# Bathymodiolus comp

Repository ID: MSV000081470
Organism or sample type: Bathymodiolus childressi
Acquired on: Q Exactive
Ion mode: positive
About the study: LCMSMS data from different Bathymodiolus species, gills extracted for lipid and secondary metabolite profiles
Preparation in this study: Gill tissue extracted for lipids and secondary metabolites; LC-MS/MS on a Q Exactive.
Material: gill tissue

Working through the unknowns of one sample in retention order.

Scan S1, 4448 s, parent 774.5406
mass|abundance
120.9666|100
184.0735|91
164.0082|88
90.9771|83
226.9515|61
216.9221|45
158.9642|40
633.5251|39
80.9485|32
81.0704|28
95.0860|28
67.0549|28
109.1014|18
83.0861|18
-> Best ion formula, uncertain: C43H78NNaO7P+.

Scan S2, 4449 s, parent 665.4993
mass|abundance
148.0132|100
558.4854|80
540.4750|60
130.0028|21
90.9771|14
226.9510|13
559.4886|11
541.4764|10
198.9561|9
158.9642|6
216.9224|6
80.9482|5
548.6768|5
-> Best ion formula, uncertain: C36H71N2NaO5P+. Another ion of the same compound would help confirm this.
Annotated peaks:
- 540.4750 C34H63NNaO2+
- 148.0132 C2H8NNaO3P+

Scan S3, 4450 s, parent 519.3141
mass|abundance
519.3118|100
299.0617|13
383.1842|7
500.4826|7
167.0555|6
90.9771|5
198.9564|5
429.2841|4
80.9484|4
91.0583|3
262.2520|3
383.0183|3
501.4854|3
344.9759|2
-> No confident match or formula.

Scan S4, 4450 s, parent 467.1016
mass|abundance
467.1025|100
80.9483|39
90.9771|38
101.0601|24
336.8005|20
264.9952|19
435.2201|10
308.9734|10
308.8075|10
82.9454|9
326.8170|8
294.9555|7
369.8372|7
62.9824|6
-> Reads as inorganic or metal-containing ion.

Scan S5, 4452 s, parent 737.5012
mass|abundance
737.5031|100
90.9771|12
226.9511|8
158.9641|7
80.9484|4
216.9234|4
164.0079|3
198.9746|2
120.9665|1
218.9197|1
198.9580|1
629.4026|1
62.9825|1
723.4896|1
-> Unknown.

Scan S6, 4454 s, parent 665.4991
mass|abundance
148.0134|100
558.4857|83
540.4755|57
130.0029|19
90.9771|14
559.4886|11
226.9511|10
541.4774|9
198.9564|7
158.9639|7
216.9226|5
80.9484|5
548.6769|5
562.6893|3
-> Likely formula C36H71N2O5P ([M+Na]+, ion C36H71N2NaO5P+). Another ion of the same compound would help confirm this.
Annotated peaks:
- 540.4755 C34H63NNaO2+
- 148.0134 C2H8NNaO3P+

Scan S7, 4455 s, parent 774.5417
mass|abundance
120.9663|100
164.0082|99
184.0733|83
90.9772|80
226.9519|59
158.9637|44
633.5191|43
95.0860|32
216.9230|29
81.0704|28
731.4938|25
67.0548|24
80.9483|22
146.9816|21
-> Best ion formula, uncertain: C43H78NNaO7P+.

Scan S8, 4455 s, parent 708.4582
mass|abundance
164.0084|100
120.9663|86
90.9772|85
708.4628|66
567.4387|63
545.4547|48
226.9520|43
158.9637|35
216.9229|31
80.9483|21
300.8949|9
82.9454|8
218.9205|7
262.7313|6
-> Likely formula C37H68NO8P ([M+Na]+, ion C37H68NNaO8P+).

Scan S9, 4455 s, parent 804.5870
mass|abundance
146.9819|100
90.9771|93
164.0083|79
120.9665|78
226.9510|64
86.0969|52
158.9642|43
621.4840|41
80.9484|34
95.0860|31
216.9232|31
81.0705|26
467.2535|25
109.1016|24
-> Best ion formula, uncertain: C45H84NNaO7P+.
Annotated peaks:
- 467.2535 C23H41NaO6P+
- 164.0083 C2H8NNaO4P+
- 146.9819 C2H5NaO4P+
- 109.1016 C8H13+
- 95.0860 C7H11+
- 86.0969 C5H12N+
- 81.0705 C6H9+

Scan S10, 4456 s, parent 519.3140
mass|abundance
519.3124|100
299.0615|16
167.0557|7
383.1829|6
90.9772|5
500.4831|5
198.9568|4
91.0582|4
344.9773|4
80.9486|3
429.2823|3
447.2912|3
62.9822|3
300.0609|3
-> Not annotated.

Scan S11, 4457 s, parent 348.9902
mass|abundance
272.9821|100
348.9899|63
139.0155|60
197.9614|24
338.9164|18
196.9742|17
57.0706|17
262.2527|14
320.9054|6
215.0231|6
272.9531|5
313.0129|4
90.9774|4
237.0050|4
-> [M+Na]+ of C9H18Cl3O4P; best candidate, uncertain: Tris(1-chloro-2-propyl)phosphate, CC(CCl)OP(=O)(OC(C)CCl)OC(C)CCl. Class: Organic phosphoric acids and derivatives.
Annotated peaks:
- 348.9899 C9H18Cl3NaO4P+ (precursor)
- 215.0231 C6H13ClO4P+
- 57.0706 C4H9+
Chance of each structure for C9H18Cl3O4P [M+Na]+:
- Tris(1-chloro-2-propyl)phosphate, CC(CCl)OP(=O)(OC(C)CCl)OC(C)CCl (0.51)
- Tris(3-chloropropyl) phosphate, O=P(OCCCCl)(OCCCCl)OCCCCl (0.08)
- Tris(2-chloropropyl) phosphate, CC(Cl)COP(=O)(OCC(C)Cl)OCC(C)Cl (0.06)
- bis(1-chloropropan-2-yl) 2-chloropropyl phosphate, CC(Cl)COP(=O)(OC(C)CCl)OC(C)CCl (0.04)
- not listed (0.31)

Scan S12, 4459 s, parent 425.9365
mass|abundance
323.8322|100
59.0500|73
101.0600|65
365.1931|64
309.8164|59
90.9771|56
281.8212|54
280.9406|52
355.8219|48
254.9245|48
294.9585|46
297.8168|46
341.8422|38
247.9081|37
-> Reads as inorganic or metal-containing ion.

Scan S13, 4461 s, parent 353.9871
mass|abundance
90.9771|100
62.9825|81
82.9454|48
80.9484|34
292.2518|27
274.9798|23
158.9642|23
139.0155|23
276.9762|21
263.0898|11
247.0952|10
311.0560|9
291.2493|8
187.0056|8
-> Reads as inorganic or metal-containing ion.

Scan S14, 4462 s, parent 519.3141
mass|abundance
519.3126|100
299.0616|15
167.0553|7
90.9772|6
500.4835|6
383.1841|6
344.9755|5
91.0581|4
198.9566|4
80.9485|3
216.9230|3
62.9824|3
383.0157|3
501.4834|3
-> Not annotated.

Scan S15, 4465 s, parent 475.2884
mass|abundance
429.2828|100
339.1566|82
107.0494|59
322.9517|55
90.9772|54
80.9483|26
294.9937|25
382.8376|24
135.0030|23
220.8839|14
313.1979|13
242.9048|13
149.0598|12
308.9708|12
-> Low-mass fragments fit 107.0494 C7H7O+.

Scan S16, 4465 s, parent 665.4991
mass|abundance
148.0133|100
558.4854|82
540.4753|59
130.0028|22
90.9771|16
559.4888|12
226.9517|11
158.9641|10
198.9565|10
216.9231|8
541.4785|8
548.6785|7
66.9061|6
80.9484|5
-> Best ion formula, uncertain: C36H71N2NaO5P+. Another ion of the same compound would help confirm this.
Annotated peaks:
- 540.4753 C34H63NNaO2+
- 148.0133 C2H8NNaO3P+

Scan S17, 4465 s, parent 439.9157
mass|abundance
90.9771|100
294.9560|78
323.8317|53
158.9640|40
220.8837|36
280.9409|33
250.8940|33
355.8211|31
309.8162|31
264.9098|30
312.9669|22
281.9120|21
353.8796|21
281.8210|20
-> Reads as inorganic or metal-containing ion.

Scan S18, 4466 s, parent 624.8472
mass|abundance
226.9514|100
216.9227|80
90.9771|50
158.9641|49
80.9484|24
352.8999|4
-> Reads as inorganic or metal-containing ion.

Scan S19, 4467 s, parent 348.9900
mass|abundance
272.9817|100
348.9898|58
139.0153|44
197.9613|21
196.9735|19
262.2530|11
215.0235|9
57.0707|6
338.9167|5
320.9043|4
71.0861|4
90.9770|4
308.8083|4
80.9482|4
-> [M+Na]+ of C9H18Cl3O4P; best candidate, uncertain: Tris(1-chloro-2-propyl)phosphate, CC(CCl)OP(=O)(OC(C)CCl)OC(C)CCl.

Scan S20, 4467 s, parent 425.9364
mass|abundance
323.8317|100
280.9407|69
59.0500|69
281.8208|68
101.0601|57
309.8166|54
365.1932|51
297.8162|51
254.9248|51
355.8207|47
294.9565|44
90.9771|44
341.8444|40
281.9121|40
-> Reads as inorganic or metal-containing ion.

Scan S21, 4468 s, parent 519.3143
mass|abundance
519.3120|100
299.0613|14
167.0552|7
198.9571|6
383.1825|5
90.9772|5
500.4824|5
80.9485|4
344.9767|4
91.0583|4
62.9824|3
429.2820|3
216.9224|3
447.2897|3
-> Unknown.

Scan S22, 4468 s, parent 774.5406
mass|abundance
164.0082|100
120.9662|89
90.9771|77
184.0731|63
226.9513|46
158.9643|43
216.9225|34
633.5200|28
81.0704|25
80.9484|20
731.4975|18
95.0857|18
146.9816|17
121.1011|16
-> Best ion formula, uncertain: C43H78NNaO7P+.

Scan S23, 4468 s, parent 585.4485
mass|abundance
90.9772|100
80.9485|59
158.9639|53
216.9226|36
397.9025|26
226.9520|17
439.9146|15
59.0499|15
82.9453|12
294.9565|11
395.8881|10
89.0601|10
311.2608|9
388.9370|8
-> Best ion formula, uncertain: C35H62NaO5+. The call may need more than this one scan. Much of the strong signal is not assigned to this ion.

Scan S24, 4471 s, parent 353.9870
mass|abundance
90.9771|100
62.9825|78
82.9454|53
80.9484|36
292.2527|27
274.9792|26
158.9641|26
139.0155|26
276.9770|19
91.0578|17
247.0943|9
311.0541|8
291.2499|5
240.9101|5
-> Reads as inorganic or metal-containing ion.

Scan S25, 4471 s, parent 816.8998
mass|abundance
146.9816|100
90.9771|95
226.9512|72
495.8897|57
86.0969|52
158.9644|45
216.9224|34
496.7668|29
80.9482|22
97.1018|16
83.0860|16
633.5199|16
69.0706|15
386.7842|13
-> Low-mass fragments fit 97.1018 C7H13+, 86.0969 C5H12N+, 83.0860 C6H11+, 69.0706 C5H9+.

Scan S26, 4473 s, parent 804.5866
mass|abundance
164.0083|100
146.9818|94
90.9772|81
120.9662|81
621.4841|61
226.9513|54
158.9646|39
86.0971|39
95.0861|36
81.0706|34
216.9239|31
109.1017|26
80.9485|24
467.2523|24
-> Best ion formula, uncertain: C45H84NNaO7P+.

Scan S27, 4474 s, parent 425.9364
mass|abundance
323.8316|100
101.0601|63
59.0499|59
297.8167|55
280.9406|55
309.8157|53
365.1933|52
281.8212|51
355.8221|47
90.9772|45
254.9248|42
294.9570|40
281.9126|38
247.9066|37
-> Reads as inorganic or metal-containing ion.

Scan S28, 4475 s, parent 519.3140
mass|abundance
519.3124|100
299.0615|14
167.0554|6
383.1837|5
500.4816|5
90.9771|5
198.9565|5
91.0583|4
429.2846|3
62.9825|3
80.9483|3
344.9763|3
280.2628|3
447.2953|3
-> No annotation.

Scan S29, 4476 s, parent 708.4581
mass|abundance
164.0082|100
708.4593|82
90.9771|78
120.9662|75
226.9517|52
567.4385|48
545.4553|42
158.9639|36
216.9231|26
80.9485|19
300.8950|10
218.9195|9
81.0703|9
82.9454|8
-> Likely formula C37H68NO8P ([M+Na]+, ion C37H68NNaO8P+).
